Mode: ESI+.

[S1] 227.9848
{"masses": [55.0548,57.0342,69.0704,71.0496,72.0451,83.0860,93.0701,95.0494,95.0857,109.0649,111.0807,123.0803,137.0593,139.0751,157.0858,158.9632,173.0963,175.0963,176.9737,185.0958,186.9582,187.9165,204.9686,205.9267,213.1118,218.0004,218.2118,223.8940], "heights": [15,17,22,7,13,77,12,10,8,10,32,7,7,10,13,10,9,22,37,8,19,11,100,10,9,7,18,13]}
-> Formula: undetermined. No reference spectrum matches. Observed at 2.2 min.

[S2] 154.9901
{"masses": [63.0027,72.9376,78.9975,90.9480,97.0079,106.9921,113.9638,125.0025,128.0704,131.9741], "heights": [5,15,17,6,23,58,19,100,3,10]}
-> Likely iron adduct ion: FeC4H7N2O+. A better scan would help confirm this. Observed at 2.3 min.

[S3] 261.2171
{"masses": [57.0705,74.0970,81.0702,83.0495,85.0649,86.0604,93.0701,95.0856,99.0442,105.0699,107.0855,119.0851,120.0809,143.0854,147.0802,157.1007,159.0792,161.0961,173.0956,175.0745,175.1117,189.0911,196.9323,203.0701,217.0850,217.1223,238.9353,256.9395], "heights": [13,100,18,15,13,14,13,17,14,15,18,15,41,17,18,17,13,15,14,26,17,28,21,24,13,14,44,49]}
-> Small ions: 95.0856 C7H11+, 86.0604 C4H8NO+, 85.0649 C5H9O+, 74.0970 C4H12N+. Formula: undetermined. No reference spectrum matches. Observed at 2.3 min.

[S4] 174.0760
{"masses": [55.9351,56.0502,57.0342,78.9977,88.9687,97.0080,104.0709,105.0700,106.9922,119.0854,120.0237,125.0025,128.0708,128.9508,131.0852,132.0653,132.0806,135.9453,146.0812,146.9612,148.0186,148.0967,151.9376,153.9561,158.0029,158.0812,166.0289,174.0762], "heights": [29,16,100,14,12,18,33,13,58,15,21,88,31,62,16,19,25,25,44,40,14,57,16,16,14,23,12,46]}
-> Best ion formula, uncertain: C7H12NO4+. Much of the strong signal is not assigned to this ion. Observed at 2.3 min.

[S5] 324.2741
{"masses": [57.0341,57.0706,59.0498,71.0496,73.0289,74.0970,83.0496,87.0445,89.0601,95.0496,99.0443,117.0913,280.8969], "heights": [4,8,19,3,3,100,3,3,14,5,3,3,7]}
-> Best ion formula, uncertain: C16H38NO5+. Observed at 2.3 min.
Peak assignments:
  95.0496 C6H7O+
  89.0601 C4H9O2+
  59.0498 C3H7O+
  57.0706 C4H9+

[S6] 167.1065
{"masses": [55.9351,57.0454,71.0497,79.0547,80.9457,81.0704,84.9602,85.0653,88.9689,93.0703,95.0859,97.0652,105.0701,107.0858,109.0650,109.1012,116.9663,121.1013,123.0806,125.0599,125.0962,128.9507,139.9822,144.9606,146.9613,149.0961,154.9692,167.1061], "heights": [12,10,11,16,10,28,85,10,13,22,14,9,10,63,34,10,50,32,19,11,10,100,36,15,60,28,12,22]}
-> C10H15O2+; most likely C10H14O2 as [M+H]+. No structure assigned. Much of the strong signal is not assigned to this ion. Observed at 2.3 min.

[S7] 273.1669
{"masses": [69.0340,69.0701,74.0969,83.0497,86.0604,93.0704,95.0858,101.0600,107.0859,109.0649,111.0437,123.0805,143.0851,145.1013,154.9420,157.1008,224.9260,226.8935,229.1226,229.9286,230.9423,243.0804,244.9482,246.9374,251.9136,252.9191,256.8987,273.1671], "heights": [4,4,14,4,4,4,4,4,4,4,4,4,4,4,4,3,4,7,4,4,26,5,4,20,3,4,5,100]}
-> The ion is C12H26NaO5+. Another ion of the same compound would help confirm this. Observed at 2.3 min.

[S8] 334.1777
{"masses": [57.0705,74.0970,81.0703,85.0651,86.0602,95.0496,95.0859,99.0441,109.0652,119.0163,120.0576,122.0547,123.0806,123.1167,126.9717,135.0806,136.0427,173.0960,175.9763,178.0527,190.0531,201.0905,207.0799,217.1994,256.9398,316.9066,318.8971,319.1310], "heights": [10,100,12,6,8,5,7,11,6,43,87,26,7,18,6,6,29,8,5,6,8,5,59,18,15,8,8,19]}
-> C16H29ClNO4+; most likely C16H28ClNO4 as [M+H]+. No structure assigned. A better scan would help confirm this. Observed at 2.4 min.
Candidates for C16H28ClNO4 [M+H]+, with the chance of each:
  10% CC1(C)CC(OC(=O)CCCC(=O)O)CC(C)(C)N1CCCl (in silico)
  90% other
Peak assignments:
  173.0960 C12H13O+
  135.0806 C9H11O+
  123.1167 C9H15+
  123.0806 C8H11O+
  120.0576 C5H11ClN+
  109.0652 C7H9O+
  99.0441 C5H7O2+
  95.0859 C7H11+
  95.0496 C6H7O+
  86.0602 C4H8NO+
  85.0651 C5H9O+
  81.0703 C6H9+
  74.0970 C4H12N+
  57.0705 C4H9+

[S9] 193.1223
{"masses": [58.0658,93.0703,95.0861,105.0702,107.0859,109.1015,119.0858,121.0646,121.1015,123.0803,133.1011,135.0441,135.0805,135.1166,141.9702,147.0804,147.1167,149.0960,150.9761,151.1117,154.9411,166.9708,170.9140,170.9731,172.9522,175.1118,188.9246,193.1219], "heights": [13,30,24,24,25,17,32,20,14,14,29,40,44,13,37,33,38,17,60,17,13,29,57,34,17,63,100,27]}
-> The ion is C12H17O2+. Observed at 2.4 min.
Candidates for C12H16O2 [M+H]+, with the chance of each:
  14% 5,8a-dimethyl-3,4,7,8-tetrahydro-2H-naphthalene-1,6-dione, CC1=C2CCCC(=O)C2(C)CCC1=O
  7% 1,3-dimethyltricyclo[4.3.1.03,7]decane-2,5-dione, CC12CCC3C(C1)C(=O)CC3(C)C2=O
  79% other
Peak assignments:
  193.1219 C12H17O2+ precursor
  175.1118 C12H15O+ loss of H2O
  151.1117 C10H15O+ loss of C2H2O
  149.0960 C10H13O+ loss of C2H4O
  147.1167 C11H15+ loss of CH2O2
  147.0804 C10H11O+ loss of C2H6O
  135.1166 C10H15+ loss of C2H2O2
  135.0805 C9H11O+ loss of C3H6O
  135.0441 C8H7O2+ loss of C4H10
  133.1011 C10H13+ loss of C2H4O2
  123.0803 C8H11O+ loss of C4H6O
  121.1015 C9H13+ loss of C3H4O2
  121.0646 C8H9O+ loss of C4H8O
  119.0858 C9H11+ loss of C3H6O2
  109.1015 C8H13+ loss of C4H4O2
  107.0859 C8H11+ loss of C4H6O2
  105.0702 C8H9+ loss of C4H8O2
  95.0861 C7H11+ loss of C5H6O2
  93.0703 C7H9+

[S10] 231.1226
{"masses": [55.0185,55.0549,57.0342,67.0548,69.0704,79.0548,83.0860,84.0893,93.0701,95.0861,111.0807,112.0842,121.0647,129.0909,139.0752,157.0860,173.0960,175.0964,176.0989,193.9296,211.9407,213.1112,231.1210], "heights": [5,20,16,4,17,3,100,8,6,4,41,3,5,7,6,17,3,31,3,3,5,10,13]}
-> C11H19O5+; most likely C11H18O5 as [M+H]+. No structure assigned. Observed at 2.4 min.
Candidates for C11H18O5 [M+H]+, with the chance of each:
  29% 8-(oxiran-2-ylmethoxy)-8-oxooctanoic acid, O=C(O)CCCCCCC(=O)OCC1CO1
  71% other
Peak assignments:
  231.1210 C11H19O5+ precursor
  175.0964 C8H15O4+ loss of C3H4O
  157.0860 C8H13O3+ loss of C3H6O2
  139.0752 C8H11O2+ loss of C3H8O3
  129.0909 C7H13O2+
  121.0647 C8H9O+
  111.0807 C7H11O+
  95.0861 C7H11+
  93.0701 C7H9+
  83.0860 C6H11+
  69.0704 C5H9+
  67.0548 C5H7+
  57.0342 C3H5O+
  55.0549 C4H7+
  55.0185 C3H3O+

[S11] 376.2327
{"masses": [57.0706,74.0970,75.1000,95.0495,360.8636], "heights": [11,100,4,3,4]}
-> Best ion formula, uncertain: C18H34NO7+. Another ion of the same compound would help confirm this. Observed at 2.4 min.
Peak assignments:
  74.0970 C4H12N+
  57.0706 C4H9+

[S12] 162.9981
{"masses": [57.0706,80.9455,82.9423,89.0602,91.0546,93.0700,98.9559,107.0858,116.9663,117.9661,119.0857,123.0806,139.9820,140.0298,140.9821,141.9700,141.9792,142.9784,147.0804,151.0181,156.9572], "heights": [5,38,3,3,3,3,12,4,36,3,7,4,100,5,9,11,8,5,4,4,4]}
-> Reads as inorganic or metal-containing ion. Observed at 2.5 min.

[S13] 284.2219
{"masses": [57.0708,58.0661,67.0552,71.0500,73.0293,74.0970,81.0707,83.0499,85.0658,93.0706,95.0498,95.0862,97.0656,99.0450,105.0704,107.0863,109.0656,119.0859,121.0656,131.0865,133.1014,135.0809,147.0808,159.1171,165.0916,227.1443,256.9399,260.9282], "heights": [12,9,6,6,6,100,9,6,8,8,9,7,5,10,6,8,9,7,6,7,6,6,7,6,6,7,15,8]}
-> C16H30NO3+; most likely C16H29NO3 as [M+H]+. No structure assigned. Observed at 2.5 min.
Peak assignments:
  147.0808 C10H11O+
  135.0809 C9H11O+
  133.1014 C10H13+
  131.0865 C10H11+
  121.0656 C8H9O+
  119.0859 C9H11+
  109.0656 C7H9O+
  107.0863 C8H11+
  105.0704 C8H9+
  99.0450 C5H7O2+
  97.0656 C6H9O+
  95.0862 C7H11+
  95.0498 C6H7O+
  93.0706 C7H9+
  85.0658 C5H9O+
  83.0499 C5H7O+
  81.0707 C6H9+
  74.0970 C4H12N+
  73.0293 C3H5O2+
  71.0500 C4H7O+
  67.0552 C5H7+
  58.0661 C3H8N+
  57.0708 C4H9+

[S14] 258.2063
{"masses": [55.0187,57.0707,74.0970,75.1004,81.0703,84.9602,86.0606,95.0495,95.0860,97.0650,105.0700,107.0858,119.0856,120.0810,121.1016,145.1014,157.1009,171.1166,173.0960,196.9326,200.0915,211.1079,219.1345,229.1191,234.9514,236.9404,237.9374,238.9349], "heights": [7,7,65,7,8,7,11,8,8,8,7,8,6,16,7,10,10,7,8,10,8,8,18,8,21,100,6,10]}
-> The ion is C14H28NO3+. A better scan would help confirm this. Much of the strong signal is not assigned to this ion. Observed at 2.5 min.

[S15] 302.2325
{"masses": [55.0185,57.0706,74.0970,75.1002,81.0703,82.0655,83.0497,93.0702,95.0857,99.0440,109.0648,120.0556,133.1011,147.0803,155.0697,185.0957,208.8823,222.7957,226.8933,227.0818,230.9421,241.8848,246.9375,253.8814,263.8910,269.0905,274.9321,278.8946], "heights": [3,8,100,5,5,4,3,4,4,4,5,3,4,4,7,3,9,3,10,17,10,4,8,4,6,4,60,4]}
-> Best ion formula, uncertain: C16H32NO4+. Observed at 2.5 min.
Peak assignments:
  147.0803 C10H11O+
  109.0648 C7H9O+
  93.0702 C7H9+
  81.0703 C6H9+
  57.0706 C4H9+

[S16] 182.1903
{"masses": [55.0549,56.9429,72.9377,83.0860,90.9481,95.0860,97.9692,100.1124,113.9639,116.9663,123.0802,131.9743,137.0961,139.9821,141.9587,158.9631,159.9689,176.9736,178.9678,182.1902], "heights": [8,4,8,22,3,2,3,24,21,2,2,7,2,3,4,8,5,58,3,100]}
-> The ion is C12H24N+. Observed at 2.6 min.

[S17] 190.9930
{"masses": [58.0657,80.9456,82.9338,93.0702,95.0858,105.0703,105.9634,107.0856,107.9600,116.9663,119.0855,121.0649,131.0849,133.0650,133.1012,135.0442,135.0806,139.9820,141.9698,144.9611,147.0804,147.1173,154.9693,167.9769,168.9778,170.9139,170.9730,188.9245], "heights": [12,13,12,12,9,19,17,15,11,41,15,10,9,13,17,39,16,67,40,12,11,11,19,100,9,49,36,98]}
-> Reads as inorganic or metal-containing ion. A better scan would help confirm this. Observed at 2.6 min.

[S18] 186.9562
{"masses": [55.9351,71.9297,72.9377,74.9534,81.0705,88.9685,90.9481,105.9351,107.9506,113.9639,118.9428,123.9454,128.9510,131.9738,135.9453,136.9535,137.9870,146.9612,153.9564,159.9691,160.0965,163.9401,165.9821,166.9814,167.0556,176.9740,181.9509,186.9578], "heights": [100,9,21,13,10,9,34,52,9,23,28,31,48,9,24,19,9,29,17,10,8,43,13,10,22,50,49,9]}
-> Reads as inorganic or metal-containing ion. Observed at 2.7 min.

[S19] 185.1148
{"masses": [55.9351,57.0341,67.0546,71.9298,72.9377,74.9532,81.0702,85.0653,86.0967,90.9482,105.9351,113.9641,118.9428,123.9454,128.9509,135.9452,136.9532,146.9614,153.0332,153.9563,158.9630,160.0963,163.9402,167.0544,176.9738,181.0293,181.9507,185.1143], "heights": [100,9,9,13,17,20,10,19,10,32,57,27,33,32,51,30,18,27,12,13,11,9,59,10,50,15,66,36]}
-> Reads as inorganic or metal-containing ion. Observed at 2.7 min.

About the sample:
Source given for the study: environmental samples
Acquired on: Q Exactive HF
Preparation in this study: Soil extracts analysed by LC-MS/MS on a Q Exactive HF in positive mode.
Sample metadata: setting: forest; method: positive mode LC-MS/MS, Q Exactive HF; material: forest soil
Data set: Tuebingen Forest Soil Meta-Metabolome
MassIVE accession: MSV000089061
